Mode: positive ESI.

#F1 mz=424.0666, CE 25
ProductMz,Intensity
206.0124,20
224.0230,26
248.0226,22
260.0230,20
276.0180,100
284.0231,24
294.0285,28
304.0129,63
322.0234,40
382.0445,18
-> Likely metal adduct ion.

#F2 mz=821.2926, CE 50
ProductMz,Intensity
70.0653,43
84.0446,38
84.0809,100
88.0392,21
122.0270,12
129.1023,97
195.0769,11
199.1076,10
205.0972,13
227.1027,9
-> By mass alone: 129.1023 C6H13N2O+, 88.0392 C3H6NO2+, 84.0809 C5H10N+, 84.0446 C4H6NO+, 70.0653 C4H8N+.

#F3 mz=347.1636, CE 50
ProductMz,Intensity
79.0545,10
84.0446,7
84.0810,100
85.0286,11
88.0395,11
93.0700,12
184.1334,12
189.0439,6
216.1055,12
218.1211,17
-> C15H27N2O5S+; most likely C15H26N2O5S as [M+H]+. No structure assigned. Likely class: Carboxylic acids and derivatives.
Peak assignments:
79.0545 C6H7+
84.0446 C4H6NO+
84.0810 C5H10N+
85.0286 C4H5O2+
88.0395 C3H6NO2+
93.0700 C7H9+
184.1334 C10H18NO2+ loss of C5H9NO3S
216.1055 C10H18NO2S+ loss of C5H9NO3
218.1211 C10H20NO2S+ loss of C5H7NO3

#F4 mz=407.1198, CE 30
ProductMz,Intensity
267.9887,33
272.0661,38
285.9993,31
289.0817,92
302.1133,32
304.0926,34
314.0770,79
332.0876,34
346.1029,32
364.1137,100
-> Losses from the precursor: HNCO to 364.1137, C2H5NO2 to 332.0876. Candidate ion formulas, none certain: C17H19N4O8+ 0.28.

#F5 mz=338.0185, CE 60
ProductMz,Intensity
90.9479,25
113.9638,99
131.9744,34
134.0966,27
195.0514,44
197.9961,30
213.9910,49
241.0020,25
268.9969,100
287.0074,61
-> By mass alone: 134.0966 C9H12N+.

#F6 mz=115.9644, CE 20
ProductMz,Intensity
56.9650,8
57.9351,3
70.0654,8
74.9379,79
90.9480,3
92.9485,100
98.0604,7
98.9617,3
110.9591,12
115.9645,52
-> Likely inorganic or metal-containing ion.

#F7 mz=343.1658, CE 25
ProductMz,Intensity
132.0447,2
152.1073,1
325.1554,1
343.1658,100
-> C19H23N2O4+; most likely C19H22N2O4 as [M+H]+. No structure assigned.
Peak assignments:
132.0447 C8H6NO+
152.1073 C9H14NO+ loss of C10H9NO3
325.1554 C19H21N2O3+ loss of H2O
343.1658 C19H23N2O4+ (precursor)

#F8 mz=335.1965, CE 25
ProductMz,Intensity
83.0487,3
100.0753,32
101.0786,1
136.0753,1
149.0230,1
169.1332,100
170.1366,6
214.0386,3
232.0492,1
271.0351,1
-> C18H27N2O4+; most likely C18H26N2O4 as [M+H]+. No structure assigned.
Peak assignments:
100.0753 C5H10NO+
169.1332 C9H17N2O+ loss of C9H10O3

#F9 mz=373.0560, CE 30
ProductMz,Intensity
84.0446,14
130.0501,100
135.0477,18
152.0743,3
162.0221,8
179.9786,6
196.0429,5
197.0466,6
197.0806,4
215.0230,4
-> By mass alone: 130.0501 C5H8NO3+, 84.0446 C4H6NO+.

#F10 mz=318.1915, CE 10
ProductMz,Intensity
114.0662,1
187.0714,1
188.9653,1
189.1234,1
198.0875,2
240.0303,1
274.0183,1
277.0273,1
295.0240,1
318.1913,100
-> Ion formula probably C15H28NO6+. This scan alone may not settle the call.

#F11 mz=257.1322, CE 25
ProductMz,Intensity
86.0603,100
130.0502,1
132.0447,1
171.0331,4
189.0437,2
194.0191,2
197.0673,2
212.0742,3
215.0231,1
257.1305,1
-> By mass alone: 86.0603 C4H8NO+. Candidate ion formulas, none certain: C12H21N2O2S+ 0.78.

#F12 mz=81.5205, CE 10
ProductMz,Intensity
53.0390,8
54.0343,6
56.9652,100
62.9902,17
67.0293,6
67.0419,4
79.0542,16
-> Not annotated.

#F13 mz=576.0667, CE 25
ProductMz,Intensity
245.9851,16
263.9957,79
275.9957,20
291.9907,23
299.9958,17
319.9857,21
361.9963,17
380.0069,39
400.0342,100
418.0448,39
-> Losses from the precursor: C6H8O6 to 400.0342. Candidate ion formulas, none certain: C21H22NO16S+ 0.23.

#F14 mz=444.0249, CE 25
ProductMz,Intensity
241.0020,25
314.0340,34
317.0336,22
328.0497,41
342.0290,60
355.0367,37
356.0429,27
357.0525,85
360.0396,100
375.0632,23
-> Likely metal adduct ion.

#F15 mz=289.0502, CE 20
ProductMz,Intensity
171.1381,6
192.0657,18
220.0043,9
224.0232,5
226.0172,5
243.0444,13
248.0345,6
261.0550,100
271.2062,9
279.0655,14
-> Losses from the precursor: CO to 261.0550, CH2O2 to 243.0444.

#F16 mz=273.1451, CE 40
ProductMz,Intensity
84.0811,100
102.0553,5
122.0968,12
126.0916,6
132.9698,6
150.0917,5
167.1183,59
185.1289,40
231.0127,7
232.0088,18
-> C12H21N2O5+; most likely C12H20N2O5 as [M+H]+. No structure assigned. Likely class: Carboxylic acids and derivatives.
Candidates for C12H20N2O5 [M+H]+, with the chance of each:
2-acetamido-6-(4-hydroxy-2-oxopyrrolidin-1-yl)hexanoic acid, CC(=O)NC(CCCCN1CC(O)CC1=O)C(=O)O, p=0.50
something else, p=0.50
Peak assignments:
84.0811 C5H10N+ loss of C7H11NO5
102.0553 C4H8NO2+ loss of C8H13NO3
122.0968 C8H12N+ loss of C4H9NO5
126.0916 C7H12NO+ loss of C5H9NO4
150.0917 C9H12NO+ loss of C3H9NO4
167.1183 C9H15N2O+ loss of C3H6O4
185.1289 C9H17N2O2+ loss of C3H4O3

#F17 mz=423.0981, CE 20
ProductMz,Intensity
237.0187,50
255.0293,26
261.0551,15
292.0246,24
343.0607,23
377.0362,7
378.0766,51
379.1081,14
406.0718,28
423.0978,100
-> Losses from the precursor: NH3 to 406.0718, CO2 to 379.1081, CH3NO to 378.0766. Candidate ion formulas, none certain: C25H15N2O5+ 0.83; C17H19N4O7S+ 0.16. Assuming C25H15N2O5+: assigned ions: 379.1081 C24H15N2O3+, 343.0607 C21H11O5+, 261.0551 C17H9O3+.

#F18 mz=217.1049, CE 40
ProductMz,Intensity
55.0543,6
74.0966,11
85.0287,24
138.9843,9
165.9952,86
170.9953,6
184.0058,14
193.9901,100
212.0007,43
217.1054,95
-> By mass alone: 74.0966 C4H12N+, 55.0543 C4H7+.

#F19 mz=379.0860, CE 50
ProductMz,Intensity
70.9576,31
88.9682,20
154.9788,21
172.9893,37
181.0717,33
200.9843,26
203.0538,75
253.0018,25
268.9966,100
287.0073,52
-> Probably not a sample metabolite as such: iron adduct ion, FeC12H25N3O5S+.

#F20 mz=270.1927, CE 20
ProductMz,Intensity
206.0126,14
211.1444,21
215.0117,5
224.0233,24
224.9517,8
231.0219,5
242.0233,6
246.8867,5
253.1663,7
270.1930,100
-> Losses from the precursor: NH3 to 253.1663.

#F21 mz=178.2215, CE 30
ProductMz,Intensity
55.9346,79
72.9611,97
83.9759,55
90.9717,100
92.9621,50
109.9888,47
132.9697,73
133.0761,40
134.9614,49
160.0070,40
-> Unassigned.

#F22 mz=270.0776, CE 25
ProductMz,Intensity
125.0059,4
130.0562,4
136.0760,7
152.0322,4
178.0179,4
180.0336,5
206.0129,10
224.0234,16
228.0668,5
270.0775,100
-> Losses from the precursor: C2H2O to 228.0668.

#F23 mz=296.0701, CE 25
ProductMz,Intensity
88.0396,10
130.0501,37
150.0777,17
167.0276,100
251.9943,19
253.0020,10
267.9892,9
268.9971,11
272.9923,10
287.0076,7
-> C12H14N3O4S+; most likely C12H13N3O4S as [M+H]+. No structure assigned.
Candidates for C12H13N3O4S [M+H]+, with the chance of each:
CC(=O)NC(CSc1nc2ccc(O)cc2[nH]1)C(=O)O, p=0.16
something else, p=0.84
Peak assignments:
88.0396 C3H6NO2+
130.0501 C5H8NO3+ loss of C7H6N2OS
167.0276 C7H7N2OS+ loss of C5H7NO3

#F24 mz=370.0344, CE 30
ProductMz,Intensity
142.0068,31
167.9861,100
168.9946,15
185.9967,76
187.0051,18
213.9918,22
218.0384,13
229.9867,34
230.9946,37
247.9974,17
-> Candidate ion formulas, none certain: C13H12N3O8S+ 0.90. If right, neutral C13H11N3O8S, [M+H]+. Assuming C13H12N3O8S+: fragment formulas: 247.9974 C6H6N3O6S+, 229.9867 C6H4N3O5S+, 218.0384 C10H8N3OS+, 213.9918 C6H4N3O4S+, 185.9967 C5H4N3O3S+, 142.0068 C4H4N3OS+.

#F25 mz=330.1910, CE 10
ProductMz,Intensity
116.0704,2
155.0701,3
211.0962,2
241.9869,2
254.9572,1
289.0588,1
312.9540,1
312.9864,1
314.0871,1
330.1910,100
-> By mass alone: 155.0701 C8H11O3+, 116.0704 C5H10NO2+. Candidate ion formulas, none certain: C16H28NO6+ 0.37.

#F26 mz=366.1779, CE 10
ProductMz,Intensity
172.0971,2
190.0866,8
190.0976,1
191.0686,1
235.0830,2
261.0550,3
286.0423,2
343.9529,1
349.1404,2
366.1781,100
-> Composition C16H24N5O5+; not identified further. This scan alone may not settle the call.
Peak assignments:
172.0971 C8H14NO3+ loss of C8H10N4O2
190.0866 C11H12NO2+ loss of C5H12N4O3
190.0976 C10H12N3O+ loss of C6H12N2O4
191.0686 C9H9N3O2+•
235.0830 C10H11N4O3+ loss of C6H13NO2
366.1781 C16H24N5O5+ (precursor)

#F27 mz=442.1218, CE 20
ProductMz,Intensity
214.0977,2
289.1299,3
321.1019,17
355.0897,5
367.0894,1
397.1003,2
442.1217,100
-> Losses from the precursor: CH3NO to 397.1003.

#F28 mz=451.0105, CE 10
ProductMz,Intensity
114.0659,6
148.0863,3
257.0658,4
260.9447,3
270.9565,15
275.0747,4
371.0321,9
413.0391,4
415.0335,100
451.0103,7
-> Losses from the precursor: HCl to 415.0335. By mass alone: 114.0659 C4H8N3O+.

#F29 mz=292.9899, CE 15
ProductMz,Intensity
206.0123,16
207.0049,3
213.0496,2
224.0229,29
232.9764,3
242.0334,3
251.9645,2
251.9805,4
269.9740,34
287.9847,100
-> Likely inorganic or metal-containing ion.

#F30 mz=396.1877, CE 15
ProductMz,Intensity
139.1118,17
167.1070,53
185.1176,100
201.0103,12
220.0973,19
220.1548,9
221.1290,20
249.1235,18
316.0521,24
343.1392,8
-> By mass alone: 167.1070 C10H15O2+, 139.1118 C9H15O+.

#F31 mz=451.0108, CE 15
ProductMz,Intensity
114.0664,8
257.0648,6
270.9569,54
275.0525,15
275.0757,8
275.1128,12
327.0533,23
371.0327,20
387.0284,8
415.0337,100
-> Losses from the precursor: HCl to 415.0337. By mass alone: 114.0664 C4H8N3O+.

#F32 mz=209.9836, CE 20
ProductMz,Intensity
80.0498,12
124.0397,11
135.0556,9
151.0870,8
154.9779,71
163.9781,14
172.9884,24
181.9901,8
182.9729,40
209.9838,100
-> Losses from the precursor: HCN to 182.9729, CH2O2 to 163.9781.

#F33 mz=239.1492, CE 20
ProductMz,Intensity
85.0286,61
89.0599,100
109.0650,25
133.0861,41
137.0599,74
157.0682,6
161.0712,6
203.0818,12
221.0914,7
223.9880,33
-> C10H23O6+; most likely C10H22O6 as [M+H]+. No structure assigned.
Candidates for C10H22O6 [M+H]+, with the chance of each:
pentaethylene glycol, OCCOCCOCCOCCOCCO, p=0.43
something else, p=0.57
Peak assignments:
85.0286 C4H5O2+ loss of C6H18O4
89.0599 C4H9O2+ loss of C6H14O4
109.0650 C7H9O+ loss of C3H14O5
133.0861 C6H13O3+ loss of C4H10O3
137.0599 C8H9O2+ loss of C2H14O4

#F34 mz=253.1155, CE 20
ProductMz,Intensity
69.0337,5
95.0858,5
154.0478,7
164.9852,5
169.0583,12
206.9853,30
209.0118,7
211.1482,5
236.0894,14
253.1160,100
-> Ion formula probably C10H18N2NaO4+. This scan alone may not settle the call.
Peak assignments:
69.0337 C4H5O+ loss of C6H13N2NaO3
95.0858 C7H11+ loss of C3H7N2NaO4
154.0478 C5H9NNaO3+ loss of C5H9NO
169.0583 C5H10N2NaO3+ loss of C5H8O
236.0894 C10H15NNaO4+ loss of NH3
253.1160 C10H18N2NaO4+ (precursor)

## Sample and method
Study organism: Homo sapiens
Study: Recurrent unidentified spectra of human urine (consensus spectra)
